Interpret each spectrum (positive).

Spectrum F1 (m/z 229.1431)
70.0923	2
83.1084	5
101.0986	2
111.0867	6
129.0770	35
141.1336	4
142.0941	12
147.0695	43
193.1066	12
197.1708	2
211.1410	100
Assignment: Tentative composition C12H21O4+. A better scan would help confirm this. Much of the strong signal is not assigned to this ion. tR 307 s.

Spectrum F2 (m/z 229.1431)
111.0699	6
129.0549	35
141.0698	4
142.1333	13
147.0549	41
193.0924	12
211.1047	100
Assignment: Tentative composition C12H21O4+. A better scan would help confirm this. Much of the strong signal is not assigned to this ion. tR 303 s.

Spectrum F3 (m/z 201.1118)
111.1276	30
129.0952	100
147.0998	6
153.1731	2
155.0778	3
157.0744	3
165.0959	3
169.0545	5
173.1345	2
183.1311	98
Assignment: Tentative composition C10H17O4+. A better scan would help confirm this. Much of the strong signal is not assigned to this ion. tR 304 s.

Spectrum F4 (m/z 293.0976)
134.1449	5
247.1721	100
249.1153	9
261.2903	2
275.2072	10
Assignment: Tentative composition C10H17N2O8+. Another ion of the same compound would help confirm this. Much of the strong signal is not assigned to this ion. tR 303 s.

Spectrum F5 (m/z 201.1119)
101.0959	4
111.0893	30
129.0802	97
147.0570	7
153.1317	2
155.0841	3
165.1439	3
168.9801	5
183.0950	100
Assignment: Tentative composition C10H17O4+. A better scan would help confirm this. Much of the strong signal is not assigned to this ion. tR 307 s.

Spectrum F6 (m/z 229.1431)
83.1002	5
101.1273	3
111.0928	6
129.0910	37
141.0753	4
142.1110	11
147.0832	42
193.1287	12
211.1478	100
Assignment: Tentative composition C12H21O4+. A better scan would help confirm this. Much of the strong signal is not assigned to this ion. tR 305 s.

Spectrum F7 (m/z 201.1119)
111.1263	29
129.0916	96 C7H13O2+ (C3H4O2 lost)
147.1209	8
155.0843	2
165.1422	2
169.0045	4
173.0596	2
183.1024	100 C10H15O3+ (H2O lost)
Assignment: Tentative composition C10H17O4+. A better scan would help confirm this. tR 301 s.

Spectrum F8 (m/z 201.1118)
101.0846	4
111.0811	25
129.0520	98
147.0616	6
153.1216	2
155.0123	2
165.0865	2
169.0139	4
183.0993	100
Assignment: Tentative composition C10H17O4+. A better scan would help confirm this. tR 303 s.

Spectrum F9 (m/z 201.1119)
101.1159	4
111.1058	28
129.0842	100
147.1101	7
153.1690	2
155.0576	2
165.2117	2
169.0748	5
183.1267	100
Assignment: Tentative composition C10H17O4+. A better scan would help confirm this. Much of the strong signal is not assigned to this ion. tR 306 s.

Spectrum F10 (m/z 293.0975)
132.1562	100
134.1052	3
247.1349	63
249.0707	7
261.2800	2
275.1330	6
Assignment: Tentative composition C10H17N2O8+. Another ion of the same compound would help confirm this. Much of the strong signal is not assigned to this ion. tR 304 s.

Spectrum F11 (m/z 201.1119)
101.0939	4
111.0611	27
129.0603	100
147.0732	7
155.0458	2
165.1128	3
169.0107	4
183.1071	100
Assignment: Tentative composition C10H17O4+. A better scan would help confirm this. Much of the strong signal is not assigned to this ion. tR 302 s.

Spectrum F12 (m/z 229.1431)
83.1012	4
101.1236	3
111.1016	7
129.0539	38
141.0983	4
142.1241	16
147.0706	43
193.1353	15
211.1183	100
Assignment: Ion formula C12H21O4+; adduct and structure open. A better scan would help confirm this. Much of the strong signal is not assigned to this ion. tR 301 s.

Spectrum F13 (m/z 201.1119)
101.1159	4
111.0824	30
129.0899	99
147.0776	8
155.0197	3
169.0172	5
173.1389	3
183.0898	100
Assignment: Tentative composition C10H17O4+. A better scan would help confirm this. Much of the strong signal is not assigned to this ion. tR 305 s.

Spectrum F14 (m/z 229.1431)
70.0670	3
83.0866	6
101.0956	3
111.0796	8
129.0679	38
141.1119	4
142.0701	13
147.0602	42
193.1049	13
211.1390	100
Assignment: Tentative composition C12H21O4+. A better scan would help confirm this. Much of the strong signal is not assigned to this ion. tR 304 s.

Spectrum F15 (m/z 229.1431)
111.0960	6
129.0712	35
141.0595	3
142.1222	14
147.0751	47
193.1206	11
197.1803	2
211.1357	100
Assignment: Tentative composition C12H21O4+. A better scan would help confirm this. tR 306 s.

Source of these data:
Organism or sample type: Homo sapiens
Mass spectrometer: LTQ Orbitrap Velos (Thermo Scientific)
This injection: material: maternal plasma
Project: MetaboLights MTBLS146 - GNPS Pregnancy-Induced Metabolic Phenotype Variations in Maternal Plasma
